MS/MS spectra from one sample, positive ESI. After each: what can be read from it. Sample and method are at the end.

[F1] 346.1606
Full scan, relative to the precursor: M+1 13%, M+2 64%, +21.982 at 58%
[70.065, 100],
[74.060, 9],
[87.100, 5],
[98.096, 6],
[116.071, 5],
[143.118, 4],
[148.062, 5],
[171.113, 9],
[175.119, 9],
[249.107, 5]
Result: [M+H]+ of C14H23N3O7; a weak lead is Pro-Thr-Glu, CC(O)C(NC(=O)C1CCCN1)C(=O)NC(CCC(=O)O)C(=O)O or something close to it. It comes off at 632 s. CE 50.
Peak formulas, by exact mass: 171.113 C8H15N2O2+ | 143.118 C7H15N2O+ | 116.071 C5H10NO2+ | 98.096 C6H12N+ | 74.060 C3H8NO+ | 70.065 C4H8N+
Structure candidates for C14H23N3O7 [M+H]+, most likely first: Pro-Thr-Glu, CC(O)C(NC(=O)C1CCCN1)C(=O)NC(CCC(=O)O)C(=O)O: 18% | not listed: 82%

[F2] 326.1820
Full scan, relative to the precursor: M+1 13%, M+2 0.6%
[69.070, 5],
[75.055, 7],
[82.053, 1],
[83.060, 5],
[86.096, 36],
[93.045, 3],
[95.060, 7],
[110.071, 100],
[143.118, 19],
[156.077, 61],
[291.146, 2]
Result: [M+H]+ of C14H23N5O4; a weak lead is CCC(C)C(NC(=O)CN)C(=O)NC(Cc1cnc[nH]1)C(=O)O or something close to it. Likely class: Polypeptides. It comes off at 632 s. CE 50.
Peak formulas, by exact mass: 156.077 C6H10N3O2+ | 143.118 C7H15N2O+ | 110.071 C5H8N3+ | 95.060 C5H7N2+ | 86.096 C5H12N+ | 83.060 C4H7N2+ | 75.055 C2H7N2O+ | 69.070 C5H9+
Structure candidates for C14H23N5O4 [M+H]+, most likely first: CCC(C)C(NC(=O)CN)C(=O)NC(Cc1cnc[nH]1)C(=O)O: 38% | CC(C)CC(NC(=O)CN)C(=O)NC(Cc1cnc[nH]1)C(=O)O: 5% | not listed: 57%

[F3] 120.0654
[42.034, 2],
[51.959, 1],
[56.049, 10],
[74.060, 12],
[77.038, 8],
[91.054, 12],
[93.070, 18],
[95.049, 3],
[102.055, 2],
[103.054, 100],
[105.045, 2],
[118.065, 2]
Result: The ion is C4H10NO3+. The spectrum may be mixed. It comes off at 633 s. CE 50.

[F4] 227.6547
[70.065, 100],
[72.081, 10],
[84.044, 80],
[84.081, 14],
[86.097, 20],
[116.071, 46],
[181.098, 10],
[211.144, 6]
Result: Unassigned. It comes off at 633 s. CE 50.

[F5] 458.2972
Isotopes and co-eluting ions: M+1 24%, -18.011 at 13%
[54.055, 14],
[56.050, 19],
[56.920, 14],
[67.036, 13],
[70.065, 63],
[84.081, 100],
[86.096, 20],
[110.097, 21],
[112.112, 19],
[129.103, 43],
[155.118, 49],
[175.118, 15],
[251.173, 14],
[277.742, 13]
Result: Likely formula C21H39N5O6 ([M+H]+, ion C21H40N5O6+). A better scan would help confirm this. It comes off at 633 s. CE 50.
Peak formulas, by exact mass: 175.118 C6H15N4O2+ | 155.118 C8H15N2O+ | 129.103 C6H13N2O+ | 112.112 C7H14N+ | 110.097 C7H12N+ | 86.096 C5H12N+ | 84.081 C5H10N+ | 70.065 C4H8N+ | 56.050 C3H6N+

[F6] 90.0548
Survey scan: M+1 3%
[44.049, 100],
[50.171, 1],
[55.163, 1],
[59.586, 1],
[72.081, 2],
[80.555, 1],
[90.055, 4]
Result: The ion is C3H8NO2+. Likely class: Carboxylic acids and derivatives. May be an in-source fragment. It comes off at 633 s. CE 50.
Peak formulas, by exact mass: 90.055 C3H8NO2+ (precursor) | 44.049 C2H6N+

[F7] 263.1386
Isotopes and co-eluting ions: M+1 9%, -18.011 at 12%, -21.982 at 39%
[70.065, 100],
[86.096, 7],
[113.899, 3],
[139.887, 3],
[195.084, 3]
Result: Tentative composition C14H19N2O3+. May be an in-source fragment. It comes off at 634 s. CE 50.
Peak formulas, by exact mass: 86.096 C5H12N+ | 70.065 C4H8N+

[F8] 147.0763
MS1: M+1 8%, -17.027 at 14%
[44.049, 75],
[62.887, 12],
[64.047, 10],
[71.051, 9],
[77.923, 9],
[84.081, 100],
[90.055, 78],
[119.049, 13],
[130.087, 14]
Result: The ion is C5H11N2O3+. Likely class: Carboxylic acids and derivatives. It comes off at 634 s. CE 50.
Peak formulas, by exact mass: 90.055 C3H8NO2+ | 44.049 C2H6N+

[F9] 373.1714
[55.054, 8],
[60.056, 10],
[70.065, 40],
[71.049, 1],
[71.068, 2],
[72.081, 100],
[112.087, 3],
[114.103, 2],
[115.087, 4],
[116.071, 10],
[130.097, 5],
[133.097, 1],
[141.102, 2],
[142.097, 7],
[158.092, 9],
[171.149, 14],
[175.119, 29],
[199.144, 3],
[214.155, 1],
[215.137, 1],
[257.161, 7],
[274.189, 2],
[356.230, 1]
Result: Ranked ion formulas (unconfirmed): C15H25N4O7+, score 0.74. If right, neutral C15H24N4O7, [M+H]+. Under C15H25N4O7+: peaks explained: 257.161 C11H21N4O3+, 175.119 C6H15N4O2+, 171.149 C9H19N2O+, 158.092 C6H12N3O2+, 142.097 C6H12N3O+, 130.097 C5H12N3O+, 116.071 C5H10NO2+, 115.087 C5H11N2O+, 72.081 C4H10N+, 70.065 C4H8N+, 55.054 C4H7+. The spectrum may be mixed. It comes off at 635 s. CE 50.

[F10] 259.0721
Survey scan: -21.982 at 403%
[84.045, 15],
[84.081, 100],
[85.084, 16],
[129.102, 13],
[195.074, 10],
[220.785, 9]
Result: Likely formula C8H16N2O4S ([M+Na]+, ion C8H16N2NaO4S+). Likely class: Carboxylic acids and derivatives. This ion alone may not settle the call. It comes off at 636 s. CE 50.
Peak formulas, by exact mass: 195.074 C7H12N2NaO3+ | 129.102 C6H13N2O+ | 84.081 C5H10N+ | 84.045 C4H6NO+

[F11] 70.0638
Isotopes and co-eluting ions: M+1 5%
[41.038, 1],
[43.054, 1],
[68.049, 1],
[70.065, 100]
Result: Tentative composition C4H8N+. It comes off at 636 s. CE 50.
Peak formulas, by exact mass: 70.065 C4H8N+ (precursor) | 43.054 C3H7+ | 41.038 C3H5+

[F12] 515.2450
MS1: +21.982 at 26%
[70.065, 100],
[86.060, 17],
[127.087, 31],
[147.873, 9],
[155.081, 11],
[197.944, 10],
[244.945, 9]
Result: Tentative composition C21H35N6O9+. This ion alone may not settle the call. It comes off at 636 s. CE 50.
Peak formulas, by exact mass: 155.081 C7H11N2O2+ | 127.087 C6H11N2O+ | 86.060 C4H8NO+ | 70.065 C4H8N+

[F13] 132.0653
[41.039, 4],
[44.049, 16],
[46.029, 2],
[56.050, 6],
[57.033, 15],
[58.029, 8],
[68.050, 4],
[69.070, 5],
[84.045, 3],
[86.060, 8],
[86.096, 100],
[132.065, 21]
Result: The ion is C5H10NO3+. Much of the strong signal is not assigned to this ion. The spectrum may be mixed. It comes off at 637 s. CE 50.

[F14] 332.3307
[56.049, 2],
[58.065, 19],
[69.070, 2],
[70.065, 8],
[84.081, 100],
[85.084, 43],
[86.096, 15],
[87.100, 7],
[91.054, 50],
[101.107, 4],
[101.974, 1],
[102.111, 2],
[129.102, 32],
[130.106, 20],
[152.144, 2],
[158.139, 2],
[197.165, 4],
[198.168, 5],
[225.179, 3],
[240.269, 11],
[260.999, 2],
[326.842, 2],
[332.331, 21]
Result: Likely Benzyl-dimethyl-tetradecylammonium, CCCCCCCCCCCCCC[N+](C)(C)Cc1ccccc1 or a close isomer (C23H42N, [M]+). Likely class: Benzene and substituted derivatives. The spectrum may be mixed. It comes off at 637 s. CE 50.
Peak formulas, by exact mass: 332.331 C23H42N+ (precursor) | 240.269 C16H34N+ | 91.054 C7H7+ | 86.096 C5H12N+ | 84.081 C5H10N+ | 70.065 C4H8N+ | 58.065 C3H8N+
Structure candidates for C23H42N [M]+, most likely first: Benzyl-dimethyl-tetradecylammonium, CCCCCCCCCCCCCC[N+](C)(C)Cc1ccccc1: 87% | not listed: 13%

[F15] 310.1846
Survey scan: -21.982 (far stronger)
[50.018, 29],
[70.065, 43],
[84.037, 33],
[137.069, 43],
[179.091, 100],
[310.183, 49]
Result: Likely formula C12H25N5O3 ([M+Na]+, ion C12H25N5NaO3+). Likely class: Carboxylic acids and derivatives. A better scan would help confirm this. It comes off at 638 s. CE 50.
Peak formulas, by exact mass: 310.183 C12H25N5NaO3+ (precursor) | 179.091 C6H12N4NaO+ | 137.069 C5H10N2NaO+ | 70.065 C4H8N+

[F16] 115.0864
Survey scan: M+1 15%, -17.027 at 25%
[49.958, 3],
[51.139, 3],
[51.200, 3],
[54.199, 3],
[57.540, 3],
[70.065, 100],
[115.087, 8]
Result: The ion is C5H11N2O+. Likely class: Carboxylic acids and derivatives. A better scan would help confirm this. It comes off at 638 s. CE 50.
Peak formulas, by exact mass: 115.087 C5H11N2O+ (precursor) | 70.065 C4H8N+
Structure candidates, most likely first: Ornithine, NCCCC(N)C(=O)O as [M+H-H2O]+: 30% | prolinamide, NC(=O)C1CCCN1 as [M+H]+: 6% | not listed: 64%

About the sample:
Source: Escherichia coli
Mass spectrometer: Thermo Orbitrap Exploris 240
Time: 2 h
Material: culture supernatant
Strain: clinical isolate
Treatment: untreated growth control
Sample: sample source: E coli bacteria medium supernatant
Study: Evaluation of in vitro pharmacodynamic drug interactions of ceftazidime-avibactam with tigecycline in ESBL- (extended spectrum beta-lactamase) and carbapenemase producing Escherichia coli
